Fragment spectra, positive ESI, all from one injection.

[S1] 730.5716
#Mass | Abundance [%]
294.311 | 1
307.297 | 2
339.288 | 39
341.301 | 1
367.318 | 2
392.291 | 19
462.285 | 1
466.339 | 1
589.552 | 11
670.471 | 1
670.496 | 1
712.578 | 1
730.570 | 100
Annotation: Losses from the precursor: C2H8NO4P to 589.552. Tentatively the lipid PE O-36:2 (C41H80NO7P, [M+H]+). It comes off at 462 s.

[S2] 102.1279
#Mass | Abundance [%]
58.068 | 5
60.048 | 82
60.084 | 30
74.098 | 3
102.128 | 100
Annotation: Tentative composition C6H16N+. It comes off at 478 s.

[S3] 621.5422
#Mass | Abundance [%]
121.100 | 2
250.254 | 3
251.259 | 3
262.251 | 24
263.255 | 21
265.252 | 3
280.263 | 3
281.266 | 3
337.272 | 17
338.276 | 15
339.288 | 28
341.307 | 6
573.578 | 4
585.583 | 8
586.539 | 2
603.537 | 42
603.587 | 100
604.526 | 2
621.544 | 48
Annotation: Tentative composition C39H73O5+. It comes off at 487 s.

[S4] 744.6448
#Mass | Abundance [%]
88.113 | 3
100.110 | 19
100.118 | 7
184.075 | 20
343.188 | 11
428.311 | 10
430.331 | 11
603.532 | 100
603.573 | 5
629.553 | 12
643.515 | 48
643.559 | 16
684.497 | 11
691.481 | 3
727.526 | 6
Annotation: Tentative composition C47H86NO5+. A better scan would help confirm this. It comes off at 489 s.

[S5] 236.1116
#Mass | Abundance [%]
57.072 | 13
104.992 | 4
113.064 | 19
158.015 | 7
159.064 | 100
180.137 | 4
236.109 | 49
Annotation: [M+NH4]+ of C9H14O6; probably triacetin, CC(=O)OCC(COC(C)=O)OC(C)=O or a near isomer. It comes off at 460 s.
Candidates for C9H14O6 [M+NH4]+, with the chance of each: triacetin, CC(=O)OCC(COC(C)=O)OC(C)=O, p=39%; something else, p=61%

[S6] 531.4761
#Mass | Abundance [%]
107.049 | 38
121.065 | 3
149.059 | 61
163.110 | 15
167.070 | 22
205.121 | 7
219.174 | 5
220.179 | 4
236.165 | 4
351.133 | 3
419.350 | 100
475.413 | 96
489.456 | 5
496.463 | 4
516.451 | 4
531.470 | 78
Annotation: Losses from the precursor: C4H8 to 475.413. By mass alone: 107.049 C7H7O+. It comes off at 494 s.

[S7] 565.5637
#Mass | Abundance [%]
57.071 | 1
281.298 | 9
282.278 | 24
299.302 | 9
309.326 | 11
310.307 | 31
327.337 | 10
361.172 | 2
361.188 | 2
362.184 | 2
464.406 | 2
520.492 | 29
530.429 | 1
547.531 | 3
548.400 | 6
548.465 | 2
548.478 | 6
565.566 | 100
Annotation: Tentative composition C36H73N2O2+. It comes off at 466 s.

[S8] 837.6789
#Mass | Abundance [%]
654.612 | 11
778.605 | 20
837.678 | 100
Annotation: Losses from the precursor: C3H9N to 778.605. Likely the lipid SM 42:1;O2 (C47H95N2O6P, [M+Na]+). It comes off at 489 s.

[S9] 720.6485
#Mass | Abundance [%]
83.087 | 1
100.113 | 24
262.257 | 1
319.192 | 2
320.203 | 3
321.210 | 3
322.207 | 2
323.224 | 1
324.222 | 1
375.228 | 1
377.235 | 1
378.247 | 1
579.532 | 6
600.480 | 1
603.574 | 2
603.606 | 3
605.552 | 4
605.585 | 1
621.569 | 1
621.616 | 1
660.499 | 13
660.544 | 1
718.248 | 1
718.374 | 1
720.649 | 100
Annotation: Tentative composition C45H86NO5+. A better scan would help confirm this. It comes off at 488 s.
Candidates for C45H85NO5 [M+H]+, with the chance of each: CCCCCCCCC=CCCCCCCCC(=O)OCC(COCCN(CC)CC)OC(=O)CCCCCCCC=CCCCCCCCC, p=18%; something else, p=82%

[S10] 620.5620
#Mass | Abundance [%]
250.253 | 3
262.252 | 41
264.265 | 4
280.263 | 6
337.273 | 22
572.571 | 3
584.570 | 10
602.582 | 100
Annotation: The ion is C39H74NO4+. Much of the strong signal is not assigned to this ion. It comes off at 486 s.

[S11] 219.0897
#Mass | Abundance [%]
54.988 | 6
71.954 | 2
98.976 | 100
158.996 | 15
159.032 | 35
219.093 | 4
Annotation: Reads as metal adduct ion. It comes off at 473 s.

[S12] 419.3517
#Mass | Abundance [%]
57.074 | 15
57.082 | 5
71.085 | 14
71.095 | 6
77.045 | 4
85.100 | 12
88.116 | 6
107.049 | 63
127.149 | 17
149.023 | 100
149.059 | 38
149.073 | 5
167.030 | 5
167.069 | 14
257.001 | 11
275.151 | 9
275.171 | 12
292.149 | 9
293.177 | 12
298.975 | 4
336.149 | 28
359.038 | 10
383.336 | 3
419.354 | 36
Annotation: Tentative composition C27H47O3+. Possibly formed in the source. It comes off at 496 s.

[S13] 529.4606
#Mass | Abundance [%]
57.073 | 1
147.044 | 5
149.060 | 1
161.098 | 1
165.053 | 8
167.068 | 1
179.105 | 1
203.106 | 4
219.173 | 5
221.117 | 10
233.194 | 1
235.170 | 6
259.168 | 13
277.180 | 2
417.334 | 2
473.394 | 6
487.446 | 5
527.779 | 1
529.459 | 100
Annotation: [M+H]+ of C35H60O3; a weak lead is CCCCCCCCCCCCCCCCCCOC(=O)C=Cc1cc(C(C)(C)C)c(O)c(C(C)(C)C)c1 or something close to it. It comes off at 507 s.
Candidates for C35H60O3 [M+H]+, with the chance of each: CCCCCCCCCCCCCCCCCCOC(=O)C=Cc1cc(C(C)(C)C)c(O)c(C(C)(C)C)c1, p=64%; something else, p=36%

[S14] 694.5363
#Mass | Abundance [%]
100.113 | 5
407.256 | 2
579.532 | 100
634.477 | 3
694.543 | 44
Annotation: The ion is C37H77NO8P+. It comes off at 477 s.

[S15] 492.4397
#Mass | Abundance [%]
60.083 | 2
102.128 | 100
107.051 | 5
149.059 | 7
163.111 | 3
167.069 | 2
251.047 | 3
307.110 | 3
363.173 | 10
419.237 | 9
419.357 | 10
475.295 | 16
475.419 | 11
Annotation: Tentative composition C31H58NO3+. Another ion of the same compound would help confirm this. It comes off at 496 s.

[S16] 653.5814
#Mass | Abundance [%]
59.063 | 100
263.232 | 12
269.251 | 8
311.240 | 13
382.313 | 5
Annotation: The ion is C39H77N2O5+. Another ion of the same compound would help confirm this. It comes off at 482 s.

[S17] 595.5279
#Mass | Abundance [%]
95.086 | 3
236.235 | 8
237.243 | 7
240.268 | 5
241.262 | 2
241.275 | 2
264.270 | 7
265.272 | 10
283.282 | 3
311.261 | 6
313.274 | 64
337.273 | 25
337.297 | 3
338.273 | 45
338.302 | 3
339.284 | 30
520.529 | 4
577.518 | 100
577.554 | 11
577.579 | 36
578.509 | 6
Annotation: Losses from the precursor: H2O to 577.518. Ion C37H71O5+, likely [M+H]+ of C37H70O5; structure open. Likely class: Glycerolipids. It comes off at 481 s.

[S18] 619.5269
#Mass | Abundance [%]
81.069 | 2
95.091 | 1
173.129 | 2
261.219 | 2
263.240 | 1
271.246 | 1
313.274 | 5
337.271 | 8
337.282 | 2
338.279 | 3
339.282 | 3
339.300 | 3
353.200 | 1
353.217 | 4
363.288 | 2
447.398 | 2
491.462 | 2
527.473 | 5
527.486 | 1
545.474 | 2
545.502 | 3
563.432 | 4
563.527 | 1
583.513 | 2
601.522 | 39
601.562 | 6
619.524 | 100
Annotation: Tentative composition C39H71O5+. It comes off at 466 s.

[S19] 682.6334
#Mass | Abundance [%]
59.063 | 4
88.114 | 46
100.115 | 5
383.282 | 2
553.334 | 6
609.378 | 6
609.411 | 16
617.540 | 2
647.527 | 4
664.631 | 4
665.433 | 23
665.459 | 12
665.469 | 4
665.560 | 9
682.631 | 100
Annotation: The ion is C42H84NO5+. A better scan would help confirm this. It comes off at 482 s.

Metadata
Organism: Homo sapiens
Material: plasma
Title: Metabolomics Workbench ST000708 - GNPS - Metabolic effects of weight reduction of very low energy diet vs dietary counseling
Tags: Metabolomics Workbench, ST000708, MS analysis
MassIVE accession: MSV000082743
